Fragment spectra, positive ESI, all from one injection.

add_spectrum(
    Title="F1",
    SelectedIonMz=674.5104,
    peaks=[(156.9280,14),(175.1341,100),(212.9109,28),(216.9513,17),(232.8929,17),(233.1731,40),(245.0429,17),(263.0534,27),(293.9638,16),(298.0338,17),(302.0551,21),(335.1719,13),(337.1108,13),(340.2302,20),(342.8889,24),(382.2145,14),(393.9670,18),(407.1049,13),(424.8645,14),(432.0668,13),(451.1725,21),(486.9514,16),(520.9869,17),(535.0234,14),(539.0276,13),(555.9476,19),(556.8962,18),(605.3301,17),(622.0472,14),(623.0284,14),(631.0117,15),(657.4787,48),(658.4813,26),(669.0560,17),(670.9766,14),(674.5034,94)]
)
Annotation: Ion formula probably C33H72NO12+. A better scan would help confirm this. tR 309 s.

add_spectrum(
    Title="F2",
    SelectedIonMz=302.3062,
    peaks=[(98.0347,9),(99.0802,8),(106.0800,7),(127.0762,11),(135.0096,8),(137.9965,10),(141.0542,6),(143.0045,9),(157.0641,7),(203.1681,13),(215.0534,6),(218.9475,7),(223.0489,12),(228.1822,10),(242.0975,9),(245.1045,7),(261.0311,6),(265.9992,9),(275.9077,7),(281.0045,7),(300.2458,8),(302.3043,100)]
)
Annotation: Ion formula probably C18H40NO2+. tR 312 s.

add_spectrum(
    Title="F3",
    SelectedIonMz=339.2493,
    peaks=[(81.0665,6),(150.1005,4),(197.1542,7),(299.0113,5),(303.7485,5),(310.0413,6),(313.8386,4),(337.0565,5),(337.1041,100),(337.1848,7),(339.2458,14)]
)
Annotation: Ion formula probably C18H36NaO4+. A better scan would help confirm this. Some main peaks are unassigned, so the spectrum may be mixed. tR 314 s.

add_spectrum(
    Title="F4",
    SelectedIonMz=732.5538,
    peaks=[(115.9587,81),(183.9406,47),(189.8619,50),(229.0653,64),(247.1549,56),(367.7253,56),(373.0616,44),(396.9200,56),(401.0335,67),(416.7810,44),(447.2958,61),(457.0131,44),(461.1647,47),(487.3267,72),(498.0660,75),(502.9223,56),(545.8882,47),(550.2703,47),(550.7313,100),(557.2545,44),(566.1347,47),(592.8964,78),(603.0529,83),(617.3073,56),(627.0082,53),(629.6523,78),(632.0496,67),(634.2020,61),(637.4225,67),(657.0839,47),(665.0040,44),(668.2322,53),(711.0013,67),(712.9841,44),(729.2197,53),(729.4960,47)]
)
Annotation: Ion formula probably C36H78NO13+. A better scan would help confirm this. Some main peaks are unassigned, so the spectrum may be mixed. tR 324 s.

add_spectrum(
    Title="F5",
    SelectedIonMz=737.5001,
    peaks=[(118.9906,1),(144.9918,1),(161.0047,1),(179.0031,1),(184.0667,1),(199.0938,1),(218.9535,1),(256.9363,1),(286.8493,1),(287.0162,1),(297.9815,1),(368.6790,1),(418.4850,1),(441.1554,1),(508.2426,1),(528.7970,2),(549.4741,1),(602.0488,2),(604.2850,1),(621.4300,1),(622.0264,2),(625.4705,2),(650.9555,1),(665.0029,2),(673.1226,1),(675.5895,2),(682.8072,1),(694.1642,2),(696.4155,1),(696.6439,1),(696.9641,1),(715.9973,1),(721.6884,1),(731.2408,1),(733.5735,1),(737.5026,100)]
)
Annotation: Ion formula probably C36H74NaO13+. Another ion of the same compound would help confirm this. tR 325 s.

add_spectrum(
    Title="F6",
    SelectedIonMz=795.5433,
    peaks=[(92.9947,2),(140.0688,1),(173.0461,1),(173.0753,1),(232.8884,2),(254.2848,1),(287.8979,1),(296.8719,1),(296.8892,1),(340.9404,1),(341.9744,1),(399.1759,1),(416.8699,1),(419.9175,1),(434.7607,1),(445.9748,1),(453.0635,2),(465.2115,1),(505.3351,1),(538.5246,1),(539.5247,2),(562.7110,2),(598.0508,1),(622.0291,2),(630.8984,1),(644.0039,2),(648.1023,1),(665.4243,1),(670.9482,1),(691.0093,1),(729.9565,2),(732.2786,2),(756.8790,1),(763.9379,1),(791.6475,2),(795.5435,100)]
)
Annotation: Ion formula probably C39H80NaO14+. Another ion of the same compound would help confirm this. tR 340 s.

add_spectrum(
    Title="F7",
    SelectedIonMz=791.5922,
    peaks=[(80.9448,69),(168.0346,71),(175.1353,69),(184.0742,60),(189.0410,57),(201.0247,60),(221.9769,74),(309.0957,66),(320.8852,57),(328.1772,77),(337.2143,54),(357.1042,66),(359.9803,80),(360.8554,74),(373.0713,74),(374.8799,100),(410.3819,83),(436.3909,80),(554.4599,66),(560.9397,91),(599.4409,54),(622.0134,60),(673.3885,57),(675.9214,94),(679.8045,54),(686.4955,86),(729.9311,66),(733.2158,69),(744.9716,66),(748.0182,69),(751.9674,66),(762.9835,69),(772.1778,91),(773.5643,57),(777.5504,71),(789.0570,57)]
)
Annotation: Ion formula probably C42H84N2O9P+. tR 341 s.

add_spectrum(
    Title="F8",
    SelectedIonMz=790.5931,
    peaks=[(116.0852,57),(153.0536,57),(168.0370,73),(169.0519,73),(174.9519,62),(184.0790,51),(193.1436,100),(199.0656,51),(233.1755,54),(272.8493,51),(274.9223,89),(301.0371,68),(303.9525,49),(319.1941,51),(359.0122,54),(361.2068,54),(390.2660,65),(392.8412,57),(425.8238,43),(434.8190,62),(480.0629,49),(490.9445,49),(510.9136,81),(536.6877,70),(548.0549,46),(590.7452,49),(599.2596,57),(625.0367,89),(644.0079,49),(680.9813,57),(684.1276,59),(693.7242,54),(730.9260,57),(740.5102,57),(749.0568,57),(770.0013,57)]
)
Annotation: Ion formula probably C39H84NO14+. Another ion of the same compound would help confirm this. Some main peaks are unassigned, so the spectrum may be mixed. tR 342 s.

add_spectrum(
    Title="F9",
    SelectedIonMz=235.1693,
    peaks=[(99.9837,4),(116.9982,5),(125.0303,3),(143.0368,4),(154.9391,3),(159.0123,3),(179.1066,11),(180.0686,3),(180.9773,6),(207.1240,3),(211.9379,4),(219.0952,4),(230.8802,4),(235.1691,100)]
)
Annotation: C15H23O2+; most likely C15H22O2 as [M+H]+. No structure assigned. tR 344 s.

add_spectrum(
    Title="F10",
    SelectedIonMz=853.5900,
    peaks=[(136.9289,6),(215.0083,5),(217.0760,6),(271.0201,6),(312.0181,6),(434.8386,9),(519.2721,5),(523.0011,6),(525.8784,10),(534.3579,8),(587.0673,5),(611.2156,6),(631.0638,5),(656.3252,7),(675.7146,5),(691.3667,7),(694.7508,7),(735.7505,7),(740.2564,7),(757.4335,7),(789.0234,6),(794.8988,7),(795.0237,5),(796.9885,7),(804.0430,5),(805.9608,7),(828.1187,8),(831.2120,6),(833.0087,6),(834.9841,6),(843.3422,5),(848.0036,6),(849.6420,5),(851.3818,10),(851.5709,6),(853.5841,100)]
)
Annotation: Ion formula probably C42H86NaO15+. Another ion of the same compound would help confirm this. tR 354 s.

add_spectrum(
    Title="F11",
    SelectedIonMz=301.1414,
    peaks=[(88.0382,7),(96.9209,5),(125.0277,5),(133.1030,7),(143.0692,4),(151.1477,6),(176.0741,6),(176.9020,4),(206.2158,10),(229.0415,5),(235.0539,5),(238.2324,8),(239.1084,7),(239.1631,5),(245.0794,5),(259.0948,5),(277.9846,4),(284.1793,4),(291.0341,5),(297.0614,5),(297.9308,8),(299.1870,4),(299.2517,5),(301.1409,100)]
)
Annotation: Ion formula probably C16H22NaO4+. A better scan would help confirm this. tR 366 s.

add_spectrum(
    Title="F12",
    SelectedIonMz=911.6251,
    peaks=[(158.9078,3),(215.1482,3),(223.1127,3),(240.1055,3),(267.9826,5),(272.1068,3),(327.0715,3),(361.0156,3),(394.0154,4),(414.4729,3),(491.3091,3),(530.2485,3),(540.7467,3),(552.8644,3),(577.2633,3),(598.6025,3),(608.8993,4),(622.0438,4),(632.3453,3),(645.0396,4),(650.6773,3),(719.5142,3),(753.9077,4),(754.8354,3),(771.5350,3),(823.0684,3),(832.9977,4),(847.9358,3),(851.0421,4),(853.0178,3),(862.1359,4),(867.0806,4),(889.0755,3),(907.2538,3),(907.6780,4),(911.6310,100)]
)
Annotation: The ion is C45H92NaO16+. Another ion of the same compound would help confirm this. tR 371 s.

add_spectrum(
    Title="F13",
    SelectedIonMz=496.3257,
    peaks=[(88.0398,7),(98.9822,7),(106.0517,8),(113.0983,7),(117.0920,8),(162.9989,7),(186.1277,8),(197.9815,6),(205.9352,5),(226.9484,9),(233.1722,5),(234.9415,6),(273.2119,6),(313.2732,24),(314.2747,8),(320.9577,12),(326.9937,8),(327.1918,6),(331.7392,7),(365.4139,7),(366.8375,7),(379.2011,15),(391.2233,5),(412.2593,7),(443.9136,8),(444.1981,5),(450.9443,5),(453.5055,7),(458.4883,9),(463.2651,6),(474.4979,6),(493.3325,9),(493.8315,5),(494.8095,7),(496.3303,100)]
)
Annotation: No annotation. tR 384 s.

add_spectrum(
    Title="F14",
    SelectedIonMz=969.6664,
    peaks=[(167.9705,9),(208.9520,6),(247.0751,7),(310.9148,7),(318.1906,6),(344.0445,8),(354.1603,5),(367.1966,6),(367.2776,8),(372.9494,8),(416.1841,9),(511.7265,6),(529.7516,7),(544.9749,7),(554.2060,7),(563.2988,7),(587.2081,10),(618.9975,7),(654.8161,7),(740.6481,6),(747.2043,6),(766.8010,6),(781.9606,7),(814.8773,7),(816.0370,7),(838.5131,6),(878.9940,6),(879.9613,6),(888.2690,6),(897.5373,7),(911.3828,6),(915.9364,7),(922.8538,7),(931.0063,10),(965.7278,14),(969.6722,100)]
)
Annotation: The ion is C48H98NaO17+. Another ion of the same compound would help confirm this. tR 385 s.

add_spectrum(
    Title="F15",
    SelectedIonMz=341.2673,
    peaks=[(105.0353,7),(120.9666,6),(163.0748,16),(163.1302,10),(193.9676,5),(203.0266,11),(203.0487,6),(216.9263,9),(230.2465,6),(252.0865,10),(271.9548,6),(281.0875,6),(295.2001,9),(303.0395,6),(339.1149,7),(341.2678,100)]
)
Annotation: Ion formula probably C20H37O4+. A better scan would help confirm this. tR 390 s.

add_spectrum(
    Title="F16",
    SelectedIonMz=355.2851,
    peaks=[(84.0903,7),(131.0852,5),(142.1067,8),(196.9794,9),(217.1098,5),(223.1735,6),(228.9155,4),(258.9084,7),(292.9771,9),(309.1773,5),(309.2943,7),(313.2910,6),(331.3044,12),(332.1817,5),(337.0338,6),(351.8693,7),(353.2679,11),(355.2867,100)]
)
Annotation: Ion formula probably C21H39O4+. A better scan would help confirm this. tR 391 s.

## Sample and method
Mass spectrometer: impact
Sample: method: C18 reverse phase, ESI positive, Maxis Impact HD; run type: blank
Study: Malawi Legume Study
MassIVE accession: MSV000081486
